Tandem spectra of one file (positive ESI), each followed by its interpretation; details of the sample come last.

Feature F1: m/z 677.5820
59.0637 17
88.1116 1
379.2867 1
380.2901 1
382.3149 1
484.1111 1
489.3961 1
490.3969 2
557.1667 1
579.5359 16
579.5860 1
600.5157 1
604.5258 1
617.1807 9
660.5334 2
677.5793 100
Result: Composition C41H77N2O5+; not identified further. This ion alone may not settle the call. Elutes at 7.7 min.

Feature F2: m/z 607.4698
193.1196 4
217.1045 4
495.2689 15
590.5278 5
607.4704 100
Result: Composition C35H68KO5+; not identified further. This ion alone may not settle the call. Elutes at 7.8 min.

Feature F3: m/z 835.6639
652.5961 17
776.5892 23 C44H84NNaO6P+ (C3H9N lost)
809.6369 1
835.6663 100 precursor
Result: Probably SM 42:2;O2, C47H93N2O6P, as [M+Na]+. Estimated probability 0.82. Elutes at 7.8 min.

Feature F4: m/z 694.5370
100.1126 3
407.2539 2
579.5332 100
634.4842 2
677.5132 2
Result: Tentative composition C37H77NO8P+. Elutes at 7.9 min.

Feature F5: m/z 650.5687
81.0732 6
135.1234 6
189.1653 7 C14H21+
259.1580 9
260.1325 11
327.2895 19 C20H39O3+
337.2707 42
337.2855 7
339.2805 19
339.2881 25 C21H39O3+
351.2516 10 C21H35O4+
351.2892 32 C22H39O3+
353.3057 44 C22H41O3+
383.3158 85 C23H43O4+
409.3583 14
541.5082 17
545.4563 23
563.4006 4
615.5231 100
632.6495 18
633.5001 13
633.5263 25
633.5510 39 C40H73O5+ (NH3 lost)
633.5705 22
Result: Composition C40H76NO5+; not identified further. Class: Glycerolipids. Estimated probability 1.00. Elutes at 7.9 min.

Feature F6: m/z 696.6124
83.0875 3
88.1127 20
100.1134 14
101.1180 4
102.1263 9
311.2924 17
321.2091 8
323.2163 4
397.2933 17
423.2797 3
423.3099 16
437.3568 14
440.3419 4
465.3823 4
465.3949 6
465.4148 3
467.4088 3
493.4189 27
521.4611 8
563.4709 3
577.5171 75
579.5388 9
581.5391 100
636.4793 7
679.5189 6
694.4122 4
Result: By mass alone: 100.1134 C6H14N+, 88.1127 C5H14N+. No formula scored well. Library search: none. Elutes at 7.9 min.

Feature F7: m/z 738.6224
155.1079 1
265.2534 1
439.3400 18 C26H47O5+
465.3581 25 C28H49O5+
467.3719 13 C28H51O5+
493.3872 24 C30H53O5+
549.4855 35 C35H65O4+ (C9H19NO3 lost)
575.5021 2 C37H67O4+ (C7H17NO3 lost)
577.5074 2
677.4894 1
678.4578 1
678.5136 2
721.5955 1 C44H81O7+ (NH3 lost)
738.6226 100 precursor
Result: Tentative composition C44H84NO7+. Elutes at 7.9 min.

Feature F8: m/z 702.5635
69.0715 2
81.0714 1
133.1074 1
161.1380 1
163.1460 1
241.1967 1 C18H25+
243.2297 1
261.2231 4 C18H29O+
299.2340 1
327.2307 2 C22H31O2+
339.3035 1
355.2862 1 C21H39O4+
364.2692 2 C18H38NO6+
381.2939 2
405.2905 7
405.3116 4
407.3139 20 C25H43O4+
409.3348 2
435.3616 1
515.4241 2
517.4111 1
597.4889 17 C39H65O4+ (C4H11NO2 lost)
617.5076 19
617.5395 1
618.5051 2 C38H68NO5+ (C5H8O lost)
620.5200 2
640.4794 2
640.4989 5 C40H66NO5+ (C3H10O lost)
685.5149 5
685.5442 5 C43H73O6+ (NH3 lost)
700.3039 1
702.5632 100 precursor
Result: Composition C43H76NO6+; not identified further. Class: Glycerolipids. A better scan would help confirm this. Estimated probability 0.93. Elutes at 8.0 min.

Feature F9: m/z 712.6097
411.3007 9
412.3140 4
438.3367 2
439.3050 3
439.3261 4
439.3388 28 C26H47O5+
453.3565 10 C27H49O5+
467.3745 14 C28H51O5+
467.3896 12
523.4556 6
523.4727 14 C33H63O4+ (C9H19NO3 lost)
523.5038 2
537.4917 14 C34H65O4+ (C8H17NO3 lost)
551.5013 13 C35H67O4+ (C7H15NO3 lost)
579.5102 10 C40H67O2+ (C2H15NO5 lost)
652.4508 4
712.6033 100 precursor
Result: Tentative composition C42H82NO7+. A better scan would help confirm this. Estimated probability 0.80. Elutes at 8.0 min.

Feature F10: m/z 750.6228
88.1129 23
141.0923 2 C8H13O2+
184.0730 3
239.2334 2
361.2705 2
390.2772 3
451.3524 5
453.3610 25 C27H49O5+
477.3576 38 C29H49O5+
479.3739 8 C29H51O5+
505.3798 3
549.4777 4
575.4981 31
609.5699 2
668.5202 3
733.5935 5 C45H81O7+ (NH3 lost)
750.6176 100 precursor
Result: Tentative composition C45H84NO7+. Estimated probability 0.79. Elutes at 8.0 min.

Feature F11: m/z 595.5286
83.0848 2
225.2486 3
236.2354 10
237.2410 11
239.2439 2
240.2664 6
241.2701 3
241.2887 3
311.2596 8 C19H35O3+
313.2733 31 C19H37O3+
337.2742 46 C21H37O3+
338.2766 64
339.2889 30 C21H39O3+
559.5631 3
576.5632 8
577.5220 100 C37H69O4+ (H2O lost)
577.5734 47
578.5044 3
578.5351 9
578.5638 2
Result: Likely formula C37H70O5 ([M+H]+, ion C37H71O5+). Class: Glycerolipids. Estimated probability 0.99. Elutes at 8.0 min.

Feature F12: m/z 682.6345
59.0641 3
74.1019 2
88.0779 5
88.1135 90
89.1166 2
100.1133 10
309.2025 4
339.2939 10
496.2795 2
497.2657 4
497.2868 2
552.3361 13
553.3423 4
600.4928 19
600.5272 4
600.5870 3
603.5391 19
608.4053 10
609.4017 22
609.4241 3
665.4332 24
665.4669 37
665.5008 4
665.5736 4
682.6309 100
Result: Likely formula C42H83NO5 ([M+H]+, ion C42H84NO5+). Elutes at 8.0 min.

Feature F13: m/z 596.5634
245.2251 3
263.2365 6 C18H31O+
311.2582 10 C19H35O3+
337.2725 61
339.2923 8 C21H39O3+
561.5240 100 C37H69O3+ (H2O + NH3 lost)
578.5805 4
579.5348 58 C37H71O4+ (NH3 lost)
596.5591 28 precursor
Result: Tentative composition C37H74NO4+. Elutes at 8.1 min.

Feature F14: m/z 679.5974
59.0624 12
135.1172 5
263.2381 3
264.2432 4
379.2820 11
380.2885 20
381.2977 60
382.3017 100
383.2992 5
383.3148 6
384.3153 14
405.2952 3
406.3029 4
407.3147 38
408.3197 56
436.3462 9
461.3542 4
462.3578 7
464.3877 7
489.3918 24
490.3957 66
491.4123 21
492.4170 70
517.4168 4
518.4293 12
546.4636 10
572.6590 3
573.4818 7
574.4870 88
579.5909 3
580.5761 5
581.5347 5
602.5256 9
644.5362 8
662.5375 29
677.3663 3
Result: Tentative composition C41H79N2O5+. This ion alone may not settle the call. Elutes at 8.1 min.

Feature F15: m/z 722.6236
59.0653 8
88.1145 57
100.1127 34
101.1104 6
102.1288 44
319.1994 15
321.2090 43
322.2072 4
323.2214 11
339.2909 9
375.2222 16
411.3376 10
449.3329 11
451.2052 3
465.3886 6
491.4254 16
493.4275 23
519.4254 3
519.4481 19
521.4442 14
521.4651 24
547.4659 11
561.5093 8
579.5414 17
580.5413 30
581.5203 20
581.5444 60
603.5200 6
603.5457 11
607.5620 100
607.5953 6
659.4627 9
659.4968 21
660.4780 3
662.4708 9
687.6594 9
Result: By mass alone: 102.1288 C6H16N+, 100.1127 C6H14N+. No formula scored well. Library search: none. Elutes at 8.1 min.

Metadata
Organism or sample type: Homo sapiens
Material: subcutaneous adipose tissue
Treatment: before acute exercise
Method: QTOF positive mode
Dataset: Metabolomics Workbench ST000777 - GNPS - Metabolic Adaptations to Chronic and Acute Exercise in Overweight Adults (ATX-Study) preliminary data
